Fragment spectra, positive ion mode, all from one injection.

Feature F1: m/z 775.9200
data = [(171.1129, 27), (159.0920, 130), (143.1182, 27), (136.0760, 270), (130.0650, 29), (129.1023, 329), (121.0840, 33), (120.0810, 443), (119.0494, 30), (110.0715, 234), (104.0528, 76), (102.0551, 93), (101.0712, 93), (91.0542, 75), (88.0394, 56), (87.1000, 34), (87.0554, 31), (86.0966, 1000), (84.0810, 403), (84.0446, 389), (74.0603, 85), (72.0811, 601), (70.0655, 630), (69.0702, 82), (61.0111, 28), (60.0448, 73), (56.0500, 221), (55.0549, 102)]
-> Fragments with one fitting formula: 159.0920 C10H11N2+, 136.0760 C8H10NO+, 129.1023 C6H13N2O+, 120.0810 C8H10N+, 110.0715 C5H8N3+, 102.0551 C4H8NO2+, 101.0712 C4H9N2O+, 91.0542 C7H7+, 88.0394 C3H6NO2+, 86.0966 C5H12N+, 84.0810 C5H10N+, 84.0446 C4H6NO+, 74.0603 C3H8NO+, 72.0811 C4H10N+, 70.0655 C4H8N+, 69.0702 C5H9+, 60.0448 C2H6NO+, 56.0500 C3H6N+, 55.0549 C4H7+. Often a marker: 136.0760 (tyrosine immonium), 120.0810 (phenylalanine immonium), 110.0715 (histidine immonium); isomers are possible. No formula scored well. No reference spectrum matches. RT = 5.4 min

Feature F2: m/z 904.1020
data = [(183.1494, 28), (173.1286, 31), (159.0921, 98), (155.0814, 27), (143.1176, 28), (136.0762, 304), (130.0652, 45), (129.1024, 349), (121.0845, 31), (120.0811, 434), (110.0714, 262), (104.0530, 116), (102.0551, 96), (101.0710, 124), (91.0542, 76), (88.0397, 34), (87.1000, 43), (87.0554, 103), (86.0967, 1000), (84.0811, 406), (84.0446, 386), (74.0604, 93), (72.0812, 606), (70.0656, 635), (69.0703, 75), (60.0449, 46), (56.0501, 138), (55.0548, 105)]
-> Fragments with one fitting formula: 159.0921 C10H11N2+, 136.0762 C8H10NO+, 129.1024 C6H13N2O+, 120.0811 C8H10N+, 110.0714 C5H8N3+, 102.0551 C4H8NO2+, 101.0710 C4H9N2O+, 91.0542 C7H7+, 87.0554 C3H7N2O+, 86.0967 C5H12N+, 84.0811 C5H10N+, 84.0446 C4H6NO+, 74.0604 C3H8NO+, 72.0812 C4H10N+, 70.0656 C4H8N+, 69.0703 C5H9+, 56.0501 C3H6N+, 55.0548 C4H7+. Often a marker: 136.0762 (tyrosine immonium), 120.0811 (phenylalanine immonium), 110.0714 (histidine immonium); isomers are possible. No formula scored well. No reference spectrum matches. RT = 5.5 min

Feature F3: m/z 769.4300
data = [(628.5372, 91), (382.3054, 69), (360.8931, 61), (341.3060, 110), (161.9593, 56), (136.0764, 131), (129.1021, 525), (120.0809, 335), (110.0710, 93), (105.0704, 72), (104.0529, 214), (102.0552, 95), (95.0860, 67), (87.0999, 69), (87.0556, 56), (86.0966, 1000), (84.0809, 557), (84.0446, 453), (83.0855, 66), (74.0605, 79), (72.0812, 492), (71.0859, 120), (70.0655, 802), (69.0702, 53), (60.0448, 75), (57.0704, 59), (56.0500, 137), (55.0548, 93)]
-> Fragments with one fitting formula: 136.0764 C8H10NO+, 120.0809 C8H10N+, 110.0710 C5H8N3+, 105.0704 C8H9+, 102.0552 C4H8NO2+, 95.0860 C7H11+, 87.0556 C3H7N2O+, 86.0966 C5H12N+, 84.0809 C5H10N+, 84.0446 C4H6NO+, 83.0855 C6H11+, 74.0605 C3H8NO+, 72.0812 C4H10N+, 71.0859 C5H11+, 70.0655 C4H8N+, 69.0702 C5H9+, 60.0448 C2H6NO+, 57.0704 C4H9+, 56.0500 C3H6N+, 55.0548 C4H7+. Often a marker: 120.0809 (phenylalanine immonium), 86.0966 (leucine or isoleucine immonium), 84.0809 (lysine or pipecolate immonium); isomers are possible. No formula scored well. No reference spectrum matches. RT = 6.6 min

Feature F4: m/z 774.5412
data = [(742.2805, 55), (731.4970, 175, "C41H73NaO7P+ (C2H5N lost)"), (710.4274, 48), (482.2281, 57, "C22H38NNaO7P+"), (463.2220, 90, "C23H37NaO6P+"), (353.8738, 62), (307.2998, 59, "C21H39O+"), (184.0739, 286), (164.0085, 747, "C2H8NNaO4P+"), (145.9981, 109, "C2H6NNaO3P+"), (120.9664, 1000), (109.1009, 53, "C8H13+"), (107.0853, 98, "C8H11+"), (105.0698, 61, "C8H9+"), (97.0647, 49, "C6H9O+"), (95.0858, 186, "C7H11+"), (93.0701, 43, "C7H9+"), (91.0547, 54, "C7H7+"), (81.0702, 183, "C6H9+"), (79.0546, 112, "C6H7+"), (69.0703, 62, "C5H9+"), (69.0339, 68, "C4H5O+"), (67.0547, 57, "C5H7+"), (59.0497, 96, "C3H7O+"), (57.0704, 58, "C4H9+"), (55.0546, 48, "C4H7+")]
-> Tentative composition C43H78NNaO7P+. Class: Glycerophospholipids. Estimated probability 0.59. RT = 9.3 min

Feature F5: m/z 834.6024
data = [(283.8927, 22), (226.9523, 96), (184.0736, 1000), (177.8228, 21), (173.2258, 24), (158.9644, 91), (146.9818, 111, "C2H5NaO4P+"), (124.9999, 25), (91.9313, 23), (90.9768, 185), (86.0966, 160, "C5H12N+"), (60.0445, 25)]
-> Tentative composition C46H86NNaO8P+. This ion alone may not settle the call. Estimated probability 0.87. RT = 11.8 min

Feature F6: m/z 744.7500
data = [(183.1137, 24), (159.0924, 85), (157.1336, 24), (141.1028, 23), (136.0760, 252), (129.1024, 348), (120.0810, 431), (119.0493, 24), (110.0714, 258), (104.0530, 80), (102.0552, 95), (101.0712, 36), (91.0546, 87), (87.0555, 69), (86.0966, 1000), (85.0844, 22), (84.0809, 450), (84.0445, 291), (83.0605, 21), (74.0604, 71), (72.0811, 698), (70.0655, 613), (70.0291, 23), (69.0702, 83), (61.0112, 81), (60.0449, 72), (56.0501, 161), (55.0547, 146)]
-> Fragments with one fitting formula: 159.0924 C10H11N2+, 136.0760 C8H10NO+, 129.1024 C6H13N2O+, 120.0810 C8H10N+, 110.0714 C5H8N3+, 102.0552 C4H8NO2+, 91.0546 C7H7+, 87.0555 C3H7N2O+, 86.0966 C5H12N+, 84.0809 C5H10N+, 84.0445 C4H6NO+, 74.0604 C3H8NO+, 72.0811 C4H10N+, 70.0655 C4H8N+, 69.0702 C5H9+, 60.0449 C2H6NO+, 56.0501 C3H6N+, 55.0547 C4H7+. Often a marker: 136.0760 (tyrosine immonium), 120.0810 (phenylalanine immonium), 110.0714 (histidine immonium); isomers are possible. No formula scored well. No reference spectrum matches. RT = 5.5 min

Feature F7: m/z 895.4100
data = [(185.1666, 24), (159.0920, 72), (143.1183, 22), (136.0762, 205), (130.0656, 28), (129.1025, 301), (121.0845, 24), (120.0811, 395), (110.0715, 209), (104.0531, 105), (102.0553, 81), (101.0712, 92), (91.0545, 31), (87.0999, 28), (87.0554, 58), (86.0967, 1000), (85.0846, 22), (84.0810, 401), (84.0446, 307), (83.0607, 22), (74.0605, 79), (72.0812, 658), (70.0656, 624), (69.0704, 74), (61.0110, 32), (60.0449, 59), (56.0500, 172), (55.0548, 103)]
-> Fragments with one fitting formula: 159.0920 C10H11N2+, 136.0762 C8H10NO+, 129.1025 C6H13N2O+, 120.0811 C8H10N+, 110.0715 C5H8N3+, 102.0553 C4H8NO2+, 101.0712 C4H9N2O+, 87.0554 C3H7N2O+, 86.0967 C5H12N+, 84.0810 C5H10N+, 84.0446 C4H6NO+, 74.0605 C3H8NO+, 72.0812 C4H10N+, 70.0656 C4H8N+, 69.0704 C5H9+, 60.0449 C2H6NO+, 56.0500 C3H6N+, 55.0548 C4H7+. Often a marker: 136.0762 (tyrosine immonium), 120.0811 (phenylalanine immonium), 110.0715 (histidine immonium); isomers are possible. No formula scored well. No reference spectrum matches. RT = 5.6 min

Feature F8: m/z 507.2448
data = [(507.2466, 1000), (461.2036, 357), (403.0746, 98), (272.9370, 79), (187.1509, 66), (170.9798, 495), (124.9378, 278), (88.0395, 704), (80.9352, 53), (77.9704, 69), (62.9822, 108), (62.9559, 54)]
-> Precursor loses C2H6O to 461.2036. Fragments with one fitting formula: 88.0395 C3H6NO2+. No formula scored well. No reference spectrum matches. RT = 7.5 min

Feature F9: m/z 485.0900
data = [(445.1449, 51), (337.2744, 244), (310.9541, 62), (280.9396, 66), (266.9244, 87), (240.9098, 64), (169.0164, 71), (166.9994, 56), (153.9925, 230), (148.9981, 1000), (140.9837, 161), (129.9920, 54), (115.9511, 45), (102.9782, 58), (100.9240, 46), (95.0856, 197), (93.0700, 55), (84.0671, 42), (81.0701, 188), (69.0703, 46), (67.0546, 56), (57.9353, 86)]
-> Fragments with one fitting formula: 95.0856 C7H11+, 93.0700 C7H9+, 81.0701 C6H9+, 67.0546 C5H7+. No formula scored well. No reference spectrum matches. RT = 7.7 min

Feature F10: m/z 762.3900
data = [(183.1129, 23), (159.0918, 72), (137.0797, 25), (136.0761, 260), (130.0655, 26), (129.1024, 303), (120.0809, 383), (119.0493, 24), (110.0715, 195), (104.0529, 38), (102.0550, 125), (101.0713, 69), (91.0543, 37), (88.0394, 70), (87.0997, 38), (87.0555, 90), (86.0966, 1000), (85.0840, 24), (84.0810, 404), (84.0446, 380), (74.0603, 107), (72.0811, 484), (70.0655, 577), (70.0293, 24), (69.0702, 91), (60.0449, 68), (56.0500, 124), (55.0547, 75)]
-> Fragments with one fitting formula: 159.0918 C10H11N2+, 136.0761 C8H10NO+, 129.1024 C6H13N2O+, 120.0809 C8H10N+, 110.0715 C5H8N3+, 102.0550 C4H8NO2+, 101.0713 C4H9N2O+, 88.0394 C3H6NO2+, 87.0555 C3H7N2O+, 86.0966 C5H12N+, 84.0810 C5H10N+, 84.0446 C4H6NO+, 74.0603 C3H8NO+, 72.0811 C4H10N+, 70.0655 C4H8N+, 69.0702 C5H9+, 60.0449 C2H6NO+, 56.0500 C3H6N+, 55.0547 C4H7+. Often a marker: 136.0761 (tyrosine immonium), 120.0809 (phenylalanine immonium), 110.0715 (histidine immonium); isomers are possible. No formula scored well. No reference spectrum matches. RT = 5.4 min

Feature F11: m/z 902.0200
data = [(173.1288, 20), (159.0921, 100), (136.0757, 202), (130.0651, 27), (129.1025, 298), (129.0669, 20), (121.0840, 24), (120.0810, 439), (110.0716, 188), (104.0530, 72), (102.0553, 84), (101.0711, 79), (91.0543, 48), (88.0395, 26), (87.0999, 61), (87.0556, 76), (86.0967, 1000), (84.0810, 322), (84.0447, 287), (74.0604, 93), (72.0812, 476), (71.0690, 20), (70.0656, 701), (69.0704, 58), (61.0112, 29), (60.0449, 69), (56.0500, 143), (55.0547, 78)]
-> Fragments with one fitting formula: 159.0921 C10H11N2+, 136.0757 C8H10NO+, 129.1025 C6H13N2O+, 120.0810 C8H10N+, 110.0716 C5H8N3+, 102.0553 C4H8NO2+, 101.0711 C4H9N2O+, 87.0556 C3H7N2O+, 86.0967 C5H12N+, 84.0810 C5H10N+, 84.0447 C4H6NO+, 74.0604 C3H8NO+, 72.0812 C4H10N+, 70.0656 C4H8N+, 69.0704 C5H9+, 60.0449 C2H6NO+, 56.0500 C3H6N+, 55.0547 C4H7+. Often a marker: 136.0757 (tyrosine immonium), 120.0810 (phenylalanine immonium), 110.0716 (histidine immonium); isomers are possible. No formula scored well. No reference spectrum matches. RT = 5.6 min

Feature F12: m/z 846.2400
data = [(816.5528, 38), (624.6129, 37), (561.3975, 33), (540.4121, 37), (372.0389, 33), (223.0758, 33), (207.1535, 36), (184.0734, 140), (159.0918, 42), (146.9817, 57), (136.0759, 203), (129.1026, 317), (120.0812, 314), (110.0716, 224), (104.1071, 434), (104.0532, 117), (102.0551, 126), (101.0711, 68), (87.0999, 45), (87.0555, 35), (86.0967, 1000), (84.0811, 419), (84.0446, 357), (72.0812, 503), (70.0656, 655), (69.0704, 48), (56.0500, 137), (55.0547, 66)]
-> Fragments with one fitting formula: 136.0759 C8H10NO+, 129.1026 C6H13N2O+, 120.0812 C8H10N+, 110.0716 C5H8N3+, 104.1071 C5H14NO+, 102.0551 C4H8NO2+, 101.0711 C4H9N2O+, 86.0967 C5H12N+, 84.0811 C5H10N+, 84.0446 C4H6NO+, 72.0812 C4H10N+, 70.0656 C4H8N+, 56.0500 C3H6N+, 55.0547 C4H7+. Often a marker: 136.0759 (tyrosine immonium), 120.0812 (phenylalanine immonium), 110.0716 (histidine immonium); isomers are possible. No formula scored well. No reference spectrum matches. RT = 5.9 min

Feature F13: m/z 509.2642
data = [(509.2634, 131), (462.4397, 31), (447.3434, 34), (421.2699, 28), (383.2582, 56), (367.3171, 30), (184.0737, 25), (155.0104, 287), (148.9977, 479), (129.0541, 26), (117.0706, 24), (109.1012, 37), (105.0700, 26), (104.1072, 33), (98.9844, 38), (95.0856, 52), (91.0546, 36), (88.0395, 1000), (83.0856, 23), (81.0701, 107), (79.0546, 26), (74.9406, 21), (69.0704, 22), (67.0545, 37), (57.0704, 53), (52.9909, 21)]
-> Fragments with one fitting formula: 95.0856 C7H11+, 88.0395 C3H6NO2+, 81.0701 C6H9+, 57.0704 C4H9+. No formula scored well. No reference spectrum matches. RT = 7.1 min

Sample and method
Sample origin: Mus musculus
MS platform: Q Exactive
This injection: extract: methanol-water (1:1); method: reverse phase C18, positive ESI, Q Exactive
Project: ABX 3D Mouse Plates 1-16
